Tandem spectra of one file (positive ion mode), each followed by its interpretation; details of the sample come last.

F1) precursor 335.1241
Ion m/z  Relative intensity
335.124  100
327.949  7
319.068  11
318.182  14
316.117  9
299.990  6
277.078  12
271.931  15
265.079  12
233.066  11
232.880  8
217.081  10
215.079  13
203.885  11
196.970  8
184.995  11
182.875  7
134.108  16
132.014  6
Ion formula C19H20NaO4+; adduct and structure open. Another ion of the same compound would help confirm this. RT = 8.0 min

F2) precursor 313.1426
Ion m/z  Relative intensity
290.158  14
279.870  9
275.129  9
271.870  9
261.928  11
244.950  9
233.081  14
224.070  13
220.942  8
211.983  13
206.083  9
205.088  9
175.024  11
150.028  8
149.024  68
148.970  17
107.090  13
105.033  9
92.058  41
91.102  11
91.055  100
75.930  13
[M+H]+ of C19H20O4; a weak lead is Benzyl butyl phthalate, CCCCOC(=O)c1ccccc1C(=O)OCc1ccccc1 or something close to it. Likely class: Benzene and substituted derivatives. Confidence 0.58. RT = 8.0 min.
Peaks:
  275.129: C16H19O4+ loss of C3H2
  233.081: C13H13O4+ loss of C6H8
  149.024: C8H5O3+ loss of C11H16O
  105.033: C7H5O+
  91.055: C7H7+
Structure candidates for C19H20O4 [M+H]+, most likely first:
  0.58 Benzyl butyl phthalate, CCCCOC(=O)c1ccccc1C(=O)OCc1ccccc1
  0.19 Neopentyl glycol dibenzoate, CC(C)(COC(=O)c1ccccc1)COC(=O)c1ccccc1
  0.23 not listed

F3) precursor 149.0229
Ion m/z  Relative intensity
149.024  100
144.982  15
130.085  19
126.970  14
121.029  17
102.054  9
Ion formula C8H5O3+; adduct and structure open. RT = 8.1 min

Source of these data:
Acquired on: maXis
Sample metadata: run type: pooled QC
Title: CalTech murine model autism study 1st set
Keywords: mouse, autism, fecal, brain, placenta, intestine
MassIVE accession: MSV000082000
